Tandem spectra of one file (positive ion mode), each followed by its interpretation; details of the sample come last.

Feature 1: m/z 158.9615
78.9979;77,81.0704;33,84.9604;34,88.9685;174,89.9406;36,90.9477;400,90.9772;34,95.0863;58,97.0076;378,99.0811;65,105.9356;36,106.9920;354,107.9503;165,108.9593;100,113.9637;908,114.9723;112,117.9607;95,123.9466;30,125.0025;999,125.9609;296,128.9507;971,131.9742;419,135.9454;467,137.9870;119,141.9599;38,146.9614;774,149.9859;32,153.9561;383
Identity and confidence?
Likely inorganic or metal-containing ion. Confidence 0.80. Retention 2.3 min.

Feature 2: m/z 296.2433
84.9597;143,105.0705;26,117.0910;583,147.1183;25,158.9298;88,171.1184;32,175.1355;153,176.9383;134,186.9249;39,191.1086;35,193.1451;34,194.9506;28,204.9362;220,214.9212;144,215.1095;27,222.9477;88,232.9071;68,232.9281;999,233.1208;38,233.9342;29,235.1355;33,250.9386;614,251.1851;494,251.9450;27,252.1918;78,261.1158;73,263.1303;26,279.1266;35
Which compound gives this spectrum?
Likely inorganic or metal-containing ion. This scan alone may not settle the call. Confidence 0.78. Retention 2.3 min.

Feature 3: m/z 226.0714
84.9598;53,90.9767;28,95.0492;124 C6H7O+,110.0601;109 C6H8NO+,122.0600;86 C7H8NO+,123.0440;104 C7H7O2+,138.0549;78 C7H8NO2+ loss of C3H4O3,140.0484;30,143.9987;31,151.0285;38,155.0702;62 C8H11O3+ loss of C2HNO2,162.0074;68,163.9406;29,165.0423;23,166.0499;999 C8H8NO3+ loss of C2H4O2,167.0534;113,181.0495;67 C9H9O4+ loss of CH3NO
Annotation?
Tentatively HDMBOA, COc1ccc2c(c1)OC(O)C(=O)N2OC (C10H11NO5, [M+H]+). Confidence 0.64. Retention 2.4 min.
Chance of each structure for C10H11NO5 [M+H]+: HDMBOA, COc1ccc2c(c1)OC(O)C(=O)N2OC 64% | 4-hydroxy-2,7-dimethoxy-1,4-benzoxazin-3-one, COc1ccc2c(c1)OC(OC)C(=O)N2O 4% | COC(=O)C(=O)Nc1cc(OC)ccc1O (in silico) 3% | something else 29%

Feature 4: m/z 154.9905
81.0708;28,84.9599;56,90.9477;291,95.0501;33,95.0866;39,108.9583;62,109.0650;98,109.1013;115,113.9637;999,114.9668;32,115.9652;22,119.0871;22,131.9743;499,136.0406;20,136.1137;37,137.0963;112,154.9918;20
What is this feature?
Reads as iron adduct ion (FeC4H7N2O+). Confidence 0.92. Retention 2.4 min.

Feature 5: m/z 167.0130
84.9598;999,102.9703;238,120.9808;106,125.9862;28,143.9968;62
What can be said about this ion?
Likely inorganic or metal-containing ion. Confidence 0.80. Retention 2.4 min.

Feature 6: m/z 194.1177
89.0597;12,93.0698;20,95.0489;16,107.0492;41 C7H7O+ loss of C4H9NO,107.0855;16,109.0647;27 C7H9O+ loss of C4H7NO,109.1012;14,109.9586;14,113.9636;86,131.9510;11,131.9742;41,135.0440;532 C8H7O2+ loss of C3H9N,135.0802;17,136.0476;60,137.0960;36 C9H13O+ loss of C2H3NO,145.0284;59,149.0594;16,149.0963;18,149.9616;13,150.0549;105 C8H8NO2+ loss of C3H8,154.1227;82,166.0498;34,170.9731;15,172.9774;13,177.0546;95,177.0910;12,178.0495;153,194.1175;999 C11H16NO2+ precursor
What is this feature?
Ion C11H16NO2+, likely [M+H]+ of C11H15NO2; structure open. Confidence 0.71. Retention 2.4 min.

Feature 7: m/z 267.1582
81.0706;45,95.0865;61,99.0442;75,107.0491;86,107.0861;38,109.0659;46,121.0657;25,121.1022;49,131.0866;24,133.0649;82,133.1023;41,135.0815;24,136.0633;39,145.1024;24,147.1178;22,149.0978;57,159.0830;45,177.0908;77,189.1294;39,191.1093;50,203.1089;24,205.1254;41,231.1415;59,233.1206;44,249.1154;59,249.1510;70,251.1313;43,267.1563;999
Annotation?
Low-mass fragments fit 107.0491 C7H7O+, 99.0442 C5H7O2+. Retention 2.4 min.

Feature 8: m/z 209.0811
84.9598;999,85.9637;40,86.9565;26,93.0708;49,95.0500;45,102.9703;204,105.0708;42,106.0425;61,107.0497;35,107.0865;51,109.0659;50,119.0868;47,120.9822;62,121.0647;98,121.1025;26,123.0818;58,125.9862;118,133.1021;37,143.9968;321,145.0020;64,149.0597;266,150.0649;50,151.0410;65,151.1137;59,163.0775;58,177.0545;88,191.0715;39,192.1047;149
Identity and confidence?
Ion formula C11H13O4+; adduct and structure open. This scan alone may not settle the call. Much of the strong signal is not assigned to this ion. Retention 2.5 min.

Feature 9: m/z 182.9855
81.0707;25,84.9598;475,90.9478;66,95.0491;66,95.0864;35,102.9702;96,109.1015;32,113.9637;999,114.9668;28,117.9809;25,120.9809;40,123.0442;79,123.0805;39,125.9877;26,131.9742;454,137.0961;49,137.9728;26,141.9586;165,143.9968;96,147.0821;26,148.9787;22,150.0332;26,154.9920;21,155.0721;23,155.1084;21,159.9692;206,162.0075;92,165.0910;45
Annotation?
Likely inorganic or metal-containing ion. Confidence 0.80. Retention 2.5 min.

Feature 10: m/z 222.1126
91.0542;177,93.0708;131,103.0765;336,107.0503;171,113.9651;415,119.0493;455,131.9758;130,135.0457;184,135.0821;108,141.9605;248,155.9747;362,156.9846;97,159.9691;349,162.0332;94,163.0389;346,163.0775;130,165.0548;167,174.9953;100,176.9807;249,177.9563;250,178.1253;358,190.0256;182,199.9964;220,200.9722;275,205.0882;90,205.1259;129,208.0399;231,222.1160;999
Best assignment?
Precursor loses C3H9N to 163.0389, C5H7NO3 to 93.0708. Low-mass fragments fit 91.0542 C7H7+. Often a marker: 91.0542 (benzyl or tropylium); isomers are possible. Retention 2.5 min.

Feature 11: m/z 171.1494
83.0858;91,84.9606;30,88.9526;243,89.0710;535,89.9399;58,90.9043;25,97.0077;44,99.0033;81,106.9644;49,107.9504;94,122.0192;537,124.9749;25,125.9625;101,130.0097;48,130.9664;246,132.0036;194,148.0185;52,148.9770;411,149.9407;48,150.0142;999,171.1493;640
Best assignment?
Ion formula C9H19N2O+; adduct and structure open. Another ion of the same compound would help confirm this. Much of the strong signal is not assigned to this ion. Retention 2.5 min.

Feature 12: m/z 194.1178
89.0597;12,93.0701;20,99.0441;22 C5H7O2+ loss of C6H9N,107.0491;40 C7H7O+ loss of C4H9NO,107.0856;13,109.9585;12,113.9637;94,122.0601;13,131.9743;49,135.0440;542 C8H7O2+ loss of C3H9N,135.0802;15,135.1169;15,136.0474;54,137.0472;27,137.0961;15,140.0704;13,149.0599;13,149.0961;12,149.9613;19,150.0549;112 C8H8NO2+ loss of C3H8,172.9775;17,177.0546;32,177.1277;11,178.0499;148,194.1175;999 C11H16NO2+ precursor
Annotation?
Ion C11H16NO2+, likely [M+H]+ of C11H15NO2; structure open. Confidence 0.72. Retention 2.5 min.

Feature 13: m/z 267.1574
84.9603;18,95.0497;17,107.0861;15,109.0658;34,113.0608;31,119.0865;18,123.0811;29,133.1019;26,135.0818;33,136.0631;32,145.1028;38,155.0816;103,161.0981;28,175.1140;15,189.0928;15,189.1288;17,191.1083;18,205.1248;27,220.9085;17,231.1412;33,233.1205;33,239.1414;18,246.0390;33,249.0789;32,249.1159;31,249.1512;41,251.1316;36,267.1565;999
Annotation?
Best ion formula, uncertain: C13H24NaO4+. This spectrum alone may not be enough to confirm it. Retention 2.5 min.

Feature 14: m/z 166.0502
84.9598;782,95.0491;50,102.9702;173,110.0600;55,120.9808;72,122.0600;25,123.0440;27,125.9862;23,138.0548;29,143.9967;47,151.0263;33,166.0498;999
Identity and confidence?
Best ion formula, uncertain: C8H8NO3+. May be an in-source fragment. Retention 2.5 min.

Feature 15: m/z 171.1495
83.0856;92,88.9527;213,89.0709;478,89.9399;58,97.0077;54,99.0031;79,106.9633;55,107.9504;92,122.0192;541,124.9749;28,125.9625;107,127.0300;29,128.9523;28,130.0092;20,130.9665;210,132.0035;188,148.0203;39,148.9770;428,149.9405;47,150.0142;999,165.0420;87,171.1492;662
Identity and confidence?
Best ion formula, uncertain: C9H19N2O+. Another ion of the same compound would help confirm this. Much of the strong signal is not assigned to this ion. Retention 2.6 min.

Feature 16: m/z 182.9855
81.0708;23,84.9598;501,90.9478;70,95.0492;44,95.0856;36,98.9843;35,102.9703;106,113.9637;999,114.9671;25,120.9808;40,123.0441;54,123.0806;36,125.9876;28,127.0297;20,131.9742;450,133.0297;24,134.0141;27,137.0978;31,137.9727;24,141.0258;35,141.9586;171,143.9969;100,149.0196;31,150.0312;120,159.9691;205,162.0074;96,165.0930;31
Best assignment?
Likely inorganic or metal-containing ion. Confidence 0.80. Retention 2.6 min.

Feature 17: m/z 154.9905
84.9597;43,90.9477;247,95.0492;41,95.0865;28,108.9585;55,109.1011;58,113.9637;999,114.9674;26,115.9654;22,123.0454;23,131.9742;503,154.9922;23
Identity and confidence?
Reads as iron adduct ion (FeC4H7N2O+). Confidence 0.92. Retention 2.6 min.

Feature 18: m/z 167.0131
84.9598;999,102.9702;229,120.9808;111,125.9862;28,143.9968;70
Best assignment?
Likely inorganic or metal-containing ion. Confidence 0.80. Retention 2.6 min.

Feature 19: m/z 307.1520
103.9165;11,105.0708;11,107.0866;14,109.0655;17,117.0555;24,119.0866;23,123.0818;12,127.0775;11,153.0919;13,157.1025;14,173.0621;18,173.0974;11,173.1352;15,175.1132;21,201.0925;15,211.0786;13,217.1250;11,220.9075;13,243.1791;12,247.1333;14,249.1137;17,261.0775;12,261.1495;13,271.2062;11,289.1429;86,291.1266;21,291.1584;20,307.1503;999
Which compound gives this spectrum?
Best ion formula, uncertain: C15H24NaO5+. Retention 2.6 min.

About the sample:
Organism or sample type: Zea mays with Bacillus subtilis
MS platform: Q-Exactive
Preparation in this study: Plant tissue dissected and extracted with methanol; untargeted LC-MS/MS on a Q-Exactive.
This injection: treatment: Bacillus subtilis inoculation; extract: methanol; material: corn plant tissue
Study: Corn-Bacillus Interaction V
Accession: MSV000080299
